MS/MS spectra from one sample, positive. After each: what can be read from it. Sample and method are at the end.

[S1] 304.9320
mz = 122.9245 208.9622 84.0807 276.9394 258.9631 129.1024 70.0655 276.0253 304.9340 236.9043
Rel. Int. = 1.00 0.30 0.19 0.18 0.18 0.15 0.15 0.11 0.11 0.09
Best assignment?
Low-mass fragments fit 84.0807 C5H10N+, 70.0655 C4H8N+. RT = 0.2 min

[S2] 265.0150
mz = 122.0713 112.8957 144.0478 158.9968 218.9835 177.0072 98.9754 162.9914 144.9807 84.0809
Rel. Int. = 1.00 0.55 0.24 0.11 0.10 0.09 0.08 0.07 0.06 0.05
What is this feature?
No confident match or formula. RT = 0.3 min

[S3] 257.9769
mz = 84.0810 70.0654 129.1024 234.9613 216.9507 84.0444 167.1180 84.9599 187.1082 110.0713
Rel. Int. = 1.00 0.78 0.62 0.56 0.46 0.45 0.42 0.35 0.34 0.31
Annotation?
Not annotated. RT = 0.3 min

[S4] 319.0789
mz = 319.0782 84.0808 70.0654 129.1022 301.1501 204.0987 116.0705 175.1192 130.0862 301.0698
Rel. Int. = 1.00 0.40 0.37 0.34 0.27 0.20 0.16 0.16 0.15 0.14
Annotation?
Neutral losses: H2O to 301.0698. Low-mass fragments fit 129.1022 C6H13N2O+, 84.0808 C5H10N+, 70.0654 C4H8N+. RT = 0.3 min

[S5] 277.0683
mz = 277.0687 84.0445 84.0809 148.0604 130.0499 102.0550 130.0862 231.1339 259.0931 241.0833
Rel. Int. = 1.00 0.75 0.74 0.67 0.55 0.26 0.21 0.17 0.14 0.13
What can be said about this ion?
Low-mass fragments fit 148.0604 C5H10NO4+, 84.0809 C5H10N+, 84.0445 C4H6NO+. RT = 0.3 min

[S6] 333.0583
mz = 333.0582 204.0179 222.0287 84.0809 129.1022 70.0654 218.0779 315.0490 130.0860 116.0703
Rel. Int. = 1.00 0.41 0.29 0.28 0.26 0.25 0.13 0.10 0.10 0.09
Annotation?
Neutral losses: H2O to 315.0490. Low-mass fragments fit 129.1022 C6H13N2O+, 84.0809 C5H10N+, 70.0654 C4H8N+. Tentative formulas, best first: C10H14N4O7P+, score 0.14. RT = 0.3 min

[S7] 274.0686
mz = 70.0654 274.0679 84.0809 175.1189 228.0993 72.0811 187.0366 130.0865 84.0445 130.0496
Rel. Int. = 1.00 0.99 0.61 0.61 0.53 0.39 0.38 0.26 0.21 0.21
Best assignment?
Low-mass fragments fit 84.0809 C5H10N+, 72.0811 C4H10N+, 70.0654 C4H8N+. RT = 0.3 min

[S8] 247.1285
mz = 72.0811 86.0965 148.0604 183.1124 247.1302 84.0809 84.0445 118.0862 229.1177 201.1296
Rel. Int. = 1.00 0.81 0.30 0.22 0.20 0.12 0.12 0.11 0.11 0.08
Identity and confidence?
Neutral losses: H2O to 229.1177, CH2O2 + H2O to 183.1124, C5H7NO3 to 118.0862. Likely Val-Glu, CC(C)C(N)C(=O)NC(CCC(=O)O)C(=O)O or a close isomer (C10H18N2O5, [M+H]+). Likely class: Carboxylic acids and derivatives. Estimated probability 0.71. RT = 0.4 min.
Ranked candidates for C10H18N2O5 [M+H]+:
  Val-Glu, CC(C)C(N)C(=O)NC(CCC(=O)O)C(=O)O 0.71
  none of these 0.29

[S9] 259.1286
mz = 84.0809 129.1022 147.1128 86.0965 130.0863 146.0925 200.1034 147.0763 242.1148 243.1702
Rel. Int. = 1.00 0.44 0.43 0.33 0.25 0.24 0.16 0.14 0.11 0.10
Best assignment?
Neutral losses: C5H7NO3 to 130.0863. Fragment formulas: 129.1022 C6H13N2O+, 84.0809 C5H10N+. Ion C11H19N2O5+, likely [M+H]+ of C11H18N2O5; structure open. Likely class: Carboxylic acids and derivatives. Estimated probability 0.82. RT = 0.4 min

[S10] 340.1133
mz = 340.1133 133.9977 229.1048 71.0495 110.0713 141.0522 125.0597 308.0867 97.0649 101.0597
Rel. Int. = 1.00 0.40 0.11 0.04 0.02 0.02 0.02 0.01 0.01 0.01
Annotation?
Tentative formulas, best first: C10H24NNaO8P+, score 0.62. The first would be C10H24NO8P as [M+Na]+. Assuming C10H24NNaO8P+: main product ions: 229.1048 C9H18NaO5+, 133.9977 CH6NNaO3P+. RT = 0.4 min

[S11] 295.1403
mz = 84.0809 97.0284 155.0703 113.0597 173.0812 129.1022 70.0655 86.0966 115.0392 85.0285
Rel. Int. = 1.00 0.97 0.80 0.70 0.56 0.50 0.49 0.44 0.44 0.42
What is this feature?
Best ion formula, uncertain: C13H19N4O4+. Another ion of the same compound would help confirm this. Estimated probability 0.51. RT = 0.4 min

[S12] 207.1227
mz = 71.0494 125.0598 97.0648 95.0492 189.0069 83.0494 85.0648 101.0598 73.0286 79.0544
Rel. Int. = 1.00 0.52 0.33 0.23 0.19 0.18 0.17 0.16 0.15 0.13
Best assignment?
Low-mass fragments fit 101.0598 C5H9O2+, 85.0648 C5H9O+, 71.0494 C4H7O+. RT = 0.5 min

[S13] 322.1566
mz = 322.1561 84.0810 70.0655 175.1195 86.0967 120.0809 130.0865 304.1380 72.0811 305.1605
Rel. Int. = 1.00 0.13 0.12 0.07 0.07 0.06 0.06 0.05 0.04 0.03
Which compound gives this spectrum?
Low-mass fragments fit 86.0967 C5H12N+, 84.0810 C5H10N+, 70.0655 C4H8N+. RT = 0.5 min

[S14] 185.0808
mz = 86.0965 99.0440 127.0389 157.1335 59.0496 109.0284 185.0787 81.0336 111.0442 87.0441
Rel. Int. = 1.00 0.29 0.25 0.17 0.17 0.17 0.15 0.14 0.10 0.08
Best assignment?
Low-mass fragments fit 127.0389 C6H7O3+, 99.0440 C5H7O2+, 59.0496 C3H7O+. RT = 0.5 min

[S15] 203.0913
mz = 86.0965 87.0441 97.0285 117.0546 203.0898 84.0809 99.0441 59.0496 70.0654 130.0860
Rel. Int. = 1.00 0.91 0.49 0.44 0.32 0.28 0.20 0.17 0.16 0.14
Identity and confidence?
Low-mass fragments fit 117.0546 C5H9O3+, 97.0285 C5H5O2+, 87.0441 C4H7O2+. RT = 0.5 min

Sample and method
Organism or sample type: Homo sapiens
Mass spectrometer: Q Exactive
Sample: treatment: Rox diet; time: 14 days before diet; material: feces; clinical group: rheumatoid arthritis
Dataset: Pilot Data - Human Rheumatoid arthritis
Tags: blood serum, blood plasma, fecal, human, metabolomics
